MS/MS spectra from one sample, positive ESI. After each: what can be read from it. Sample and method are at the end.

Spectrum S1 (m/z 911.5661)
184.0739 (4), 341.3057 (10, C21H41O3+), 651.5348 (100), 652.5365 (49), 653.5406 (14)
What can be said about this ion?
Tentatively the lipid PI 40:6 (C49H83O13P, [M+H]+). RT 529 s.

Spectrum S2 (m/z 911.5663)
184.0744 (9), 341.3035 (9), 342.3073 (3), 651.5355 (100, C43H71O4+), 652.5388 (48), 653.5422 (13)
Identity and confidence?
Tentatively the lipid PI 40:6 (C49H83O13P, [M+H]+). RT 560 s.

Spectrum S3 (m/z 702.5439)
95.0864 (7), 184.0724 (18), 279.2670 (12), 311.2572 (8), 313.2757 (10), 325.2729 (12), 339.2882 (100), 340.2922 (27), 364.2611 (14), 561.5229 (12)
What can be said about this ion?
The ion is C39H77NO7P+. RT 593 s.

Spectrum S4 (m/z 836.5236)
119.0859 (5, C9H11+), 131.0854 (5, C10H11+), 184.0732 (95), 185.0767 (6), 354.2790 (8, C24H36NO+), 385.2737 (9, C25H37O3+), 695.5040 (100, C47H67O4+), 696.5068 (54), 697.5098 (14), 834.6011 (10)
Annotation?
Best ion formula, uncertain: C49H75NO8P+. Likely class: Glycerophospholipids. RT 599 s.

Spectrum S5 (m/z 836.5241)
184.0733 (100), 185.0763 (6), 695.5035 (21, C47H67O4+), 696.5073 (12), 834.6008 (13)
Best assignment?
Best ion formula, uncertain: C49H75NO8P+. Likely class: Glycerophospholipids. RT 601 s.

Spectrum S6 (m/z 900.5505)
146.9821 (45, C2H5NaO4P+), 513.2400 (9), 695.5051 (11, C47H67O4+), 717.4827 (97), 718.4882 (62), 719.4916 (14), 841.4772 (85, C49H71NaO8P+ (C3H9N lost)), 842.4798 (41), 843.4877 (14), 900.5516 (100, C52H80NNaO8P+ (precursor))
Identity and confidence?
Likely the lipid PC 44:12 (C52H80NO8P, [M+Na]+). RT 616 s.

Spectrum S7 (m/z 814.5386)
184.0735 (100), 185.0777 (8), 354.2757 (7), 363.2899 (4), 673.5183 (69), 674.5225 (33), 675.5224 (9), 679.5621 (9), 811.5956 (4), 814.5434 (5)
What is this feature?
The ion is C47H77NO8P+. RT 629 s.

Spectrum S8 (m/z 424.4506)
200.2015 (13, C12H26NO+), 256.2594 (4), 424.4511 (100, C28H58NO+ (precursor))
Identity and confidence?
Best ion formula, uncertain: C28H58NO+. RT 685 s.

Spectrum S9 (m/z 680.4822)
495.2674 (83, C30H40O4P+), 496.2625 (24, C29H39NO4P+), 510.3321 (18), 551.3311 (86, C34H48O4P+), 552.3375 (38, C34H49O4P+•), 607.3929 (100, C38H56O4P+ (C4H11N lost)), 608.4037 (22), 663.4537 (86, C42H64O4P+ (NH3 lost)), 664.4590 (36), 677.4376 (23)
What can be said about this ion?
Best ion formula, uncertain: C42H67NO4P+. RT 711 s.

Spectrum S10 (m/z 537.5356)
281.2959 (16, C18H37N2+), 282.2793 (100, C18H36NO+), 283.2834 (18), 299.3064 (20, C18H39N2O+), 300.3079 (7), 537.5324 (3, C34H69N2O2+ (precursor))
Annotation?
Tentatively N-[2-(hexadecanoylamino)ethyl]hexadecanamide, CCCCCCCCCCCCCCCC(=O)NCCNC(=O)CCCCCCCCCCCCCCC or a related isomer (C34H68N2O2, [M+H]+). Likely class: Fatty Acyls. RT 719 s.
Chance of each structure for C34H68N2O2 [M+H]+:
- N-[2-(hexadecanoylamino)ethyl]hexadecanamide, CCCCCCCCCCCCCCCC(=O)NCCNC(=O)CCCCCCCCCCCCCCC, p=0.68
- something else, p=0.32

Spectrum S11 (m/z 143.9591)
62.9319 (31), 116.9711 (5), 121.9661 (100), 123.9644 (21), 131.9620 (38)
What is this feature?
Likely inorganic or metal-containing ion. RT 748 s.

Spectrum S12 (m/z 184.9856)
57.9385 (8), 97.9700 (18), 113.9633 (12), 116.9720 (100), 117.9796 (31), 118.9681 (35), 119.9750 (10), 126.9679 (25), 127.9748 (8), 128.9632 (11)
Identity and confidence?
Likely inorganic or metal-containing ion. RT 795 s.

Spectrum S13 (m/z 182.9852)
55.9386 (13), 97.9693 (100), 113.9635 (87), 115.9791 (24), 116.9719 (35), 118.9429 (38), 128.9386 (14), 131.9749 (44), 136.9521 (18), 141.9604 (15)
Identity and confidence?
Likely inorganic or metal-containing ion. RT 802 s.

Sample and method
Source given for the study: food metagenome
Mass spectrometer: maXis
Study design: A large collection of diverse food and beverage samples analysed by untargeted LC-MS/MS under the Global FoodOmics protocol. The data are used to build a food chemical inventory and molecular family trees (Qemistree). There is no experimental intervention.
Material: fish
Dataset: GFOP - subsets - Qemistree
MassIVE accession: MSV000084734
